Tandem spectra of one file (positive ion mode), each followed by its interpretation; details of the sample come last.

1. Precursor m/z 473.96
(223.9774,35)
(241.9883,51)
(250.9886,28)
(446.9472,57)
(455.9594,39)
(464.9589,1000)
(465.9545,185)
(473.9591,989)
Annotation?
Reads as inorganic or metal-containing ion. Confidence 0.80. Elutes at 247 s.

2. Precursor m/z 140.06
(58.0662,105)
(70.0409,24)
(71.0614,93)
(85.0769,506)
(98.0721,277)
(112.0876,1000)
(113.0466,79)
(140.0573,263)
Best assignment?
Low-mass fragments fit 71.0614 C3H7N2+. Elutes at 248 s.

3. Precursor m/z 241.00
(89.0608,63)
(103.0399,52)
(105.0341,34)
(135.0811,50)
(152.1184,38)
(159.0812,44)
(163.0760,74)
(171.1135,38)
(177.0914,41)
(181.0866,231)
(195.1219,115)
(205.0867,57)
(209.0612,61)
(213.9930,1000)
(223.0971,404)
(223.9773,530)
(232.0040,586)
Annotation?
No annotation. Elutes at 249 s.

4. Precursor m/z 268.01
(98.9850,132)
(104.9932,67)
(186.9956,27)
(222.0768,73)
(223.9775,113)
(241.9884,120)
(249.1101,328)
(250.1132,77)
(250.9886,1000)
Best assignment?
Reads as inorganic or metal-containing ion. Confidence 0.80. Elutes at 250 s.

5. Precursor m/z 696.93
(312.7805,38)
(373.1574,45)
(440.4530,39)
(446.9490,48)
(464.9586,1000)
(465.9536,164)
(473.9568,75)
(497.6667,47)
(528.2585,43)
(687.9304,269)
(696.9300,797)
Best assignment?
Reads as inorganic or metal-containing ion. Confidence 0.80. Elutes at 251 s.

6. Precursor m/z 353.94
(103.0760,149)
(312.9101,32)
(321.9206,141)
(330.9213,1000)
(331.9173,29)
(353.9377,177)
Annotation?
Reads as inorganic or metal-containing ion. Confidence 0.80. Elutes at 254 s.

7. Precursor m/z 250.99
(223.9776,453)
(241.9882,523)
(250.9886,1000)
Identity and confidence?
Reads as inorganic or metal-containing ion. Confidence 0.80. Elutes at 255 s.

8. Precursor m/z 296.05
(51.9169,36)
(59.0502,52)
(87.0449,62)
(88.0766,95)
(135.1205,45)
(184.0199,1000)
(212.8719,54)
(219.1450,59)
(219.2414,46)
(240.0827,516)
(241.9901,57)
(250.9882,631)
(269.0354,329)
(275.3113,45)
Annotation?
Low-mass fragments fit 88.0766 C4H10NO+, 87.0449 C4H7O2+. Elutes at 257 s.

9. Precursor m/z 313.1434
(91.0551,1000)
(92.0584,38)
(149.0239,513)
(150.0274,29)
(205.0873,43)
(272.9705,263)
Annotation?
Low-mass fragments fit 91.0551 C7H7+. Often a marker: 91.0551 (benzyl or tropylium); isomers are possible. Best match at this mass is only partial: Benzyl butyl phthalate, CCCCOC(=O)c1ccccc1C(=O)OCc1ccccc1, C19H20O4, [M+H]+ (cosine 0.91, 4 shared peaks). Elutes at 257 s.

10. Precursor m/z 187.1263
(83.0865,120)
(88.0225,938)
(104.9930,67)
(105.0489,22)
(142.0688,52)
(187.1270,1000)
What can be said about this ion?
Low-mass fragments fit 83.0865 C6H11+. Elutes at 266 s.

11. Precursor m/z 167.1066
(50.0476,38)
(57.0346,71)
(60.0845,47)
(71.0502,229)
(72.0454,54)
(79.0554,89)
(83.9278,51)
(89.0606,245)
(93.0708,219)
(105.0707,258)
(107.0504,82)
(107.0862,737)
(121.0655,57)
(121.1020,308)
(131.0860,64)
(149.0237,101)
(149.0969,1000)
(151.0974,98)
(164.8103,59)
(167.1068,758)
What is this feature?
Low-mass fragments fit 149.0969 C10H13O+, 121.1020 C9H13+, 121.0655 C8H9O+, 107.0862 C8H11+, 105.0707 C8H9+, 93.0708 C7H9+, 89.0606 C4H9O2+, 71.0502 C4H7O+. Often a marker: 89.0606 (polyethylene glycol unit); isomers are possible. Elutes at 268 s.

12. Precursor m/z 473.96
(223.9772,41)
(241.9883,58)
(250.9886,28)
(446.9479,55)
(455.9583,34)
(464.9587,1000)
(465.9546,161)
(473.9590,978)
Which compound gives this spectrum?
Reads as inorganic or metal-containing ion. Confidence 0.80. Elutes at 269 s.

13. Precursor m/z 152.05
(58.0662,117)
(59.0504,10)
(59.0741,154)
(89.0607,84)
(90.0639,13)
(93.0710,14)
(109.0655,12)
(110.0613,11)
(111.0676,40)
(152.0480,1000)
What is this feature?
Low-mass fragments fit 89.0607 C4H9O2+. Often a marker: 89.0607 (polyethylene glycol unit); isomers are possible. Elutes at 280 s.

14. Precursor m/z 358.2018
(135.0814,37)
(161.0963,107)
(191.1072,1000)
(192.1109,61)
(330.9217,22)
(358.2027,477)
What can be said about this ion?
No confident match or formula. Elutes at 281 s.

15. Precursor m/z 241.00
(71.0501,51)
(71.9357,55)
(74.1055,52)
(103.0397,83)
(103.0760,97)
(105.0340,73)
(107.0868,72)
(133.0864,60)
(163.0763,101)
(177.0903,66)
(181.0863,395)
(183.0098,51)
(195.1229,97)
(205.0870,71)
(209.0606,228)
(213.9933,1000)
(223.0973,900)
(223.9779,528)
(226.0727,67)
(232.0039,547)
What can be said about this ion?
Unknown. Elutes at 281 s.

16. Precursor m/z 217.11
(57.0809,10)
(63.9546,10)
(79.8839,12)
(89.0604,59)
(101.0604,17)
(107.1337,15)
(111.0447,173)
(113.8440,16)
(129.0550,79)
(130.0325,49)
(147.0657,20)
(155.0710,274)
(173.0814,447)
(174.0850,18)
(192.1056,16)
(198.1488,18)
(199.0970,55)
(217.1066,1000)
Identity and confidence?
Unknown. Elutes at 284 s.

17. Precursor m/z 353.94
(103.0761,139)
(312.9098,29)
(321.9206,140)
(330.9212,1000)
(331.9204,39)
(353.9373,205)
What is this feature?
Reads as inorganic or metal-containing ion. Confidence 0.80. Elutes at 286 s.

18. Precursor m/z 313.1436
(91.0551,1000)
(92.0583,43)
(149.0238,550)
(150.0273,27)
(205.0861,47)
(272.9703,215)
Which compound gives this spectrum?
Low-mass fragments fit 91.0551 C7H7+. Often a marker: 91.0551 (benzyl or tropylium); isomers are possible. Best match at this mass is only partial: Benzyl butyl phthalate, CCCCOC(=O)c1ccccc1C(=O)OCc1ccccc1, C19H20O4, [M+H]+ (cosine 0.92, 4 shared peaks). Elutes at 289 s.

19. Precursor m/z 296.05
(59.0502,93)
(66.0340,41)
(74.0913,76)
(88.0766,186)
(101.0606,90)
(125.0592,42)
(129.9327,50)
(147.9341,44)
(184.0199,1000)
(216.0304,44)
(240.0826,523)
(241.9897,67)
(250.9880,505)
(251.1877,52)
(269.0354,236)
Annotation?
Low-mass fragments fit 88.0766 C4H10NO+. Elutes at 289 s.

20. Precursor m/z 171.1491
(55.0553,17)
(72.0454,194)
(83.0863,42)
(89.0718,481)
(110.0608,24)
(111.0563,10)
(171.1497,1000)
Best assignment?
Low-mass fragments fit 89.0718 C3H9N2O+, 83.0863 C6H11+, 72.0454 C3H6NO+. Elutes at 293 s.

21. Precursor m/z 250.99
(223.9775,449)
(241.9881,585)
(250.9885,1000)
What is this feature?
Reads as inorganic or metal-containing ion. Confidence 0.80. Elutes at 297 s.

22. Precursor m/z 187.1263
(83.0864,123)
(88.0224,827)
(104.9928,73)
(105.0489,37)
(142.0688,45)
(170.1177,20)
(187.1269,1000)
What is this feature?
Low-mass fragments fit 83.0864 C6H11+. Elutes at 298 s.

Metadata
Acquired on: Q Exactive
Preparation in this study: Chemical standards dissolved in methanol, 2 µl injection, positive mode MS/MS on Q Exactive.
Run type: standard
Material: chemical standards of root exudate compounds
Method: positive mode MS/MS, Q Exactive, 2 µl injection
Extract: methanol
Dataset: Library of exudate compounds
Repository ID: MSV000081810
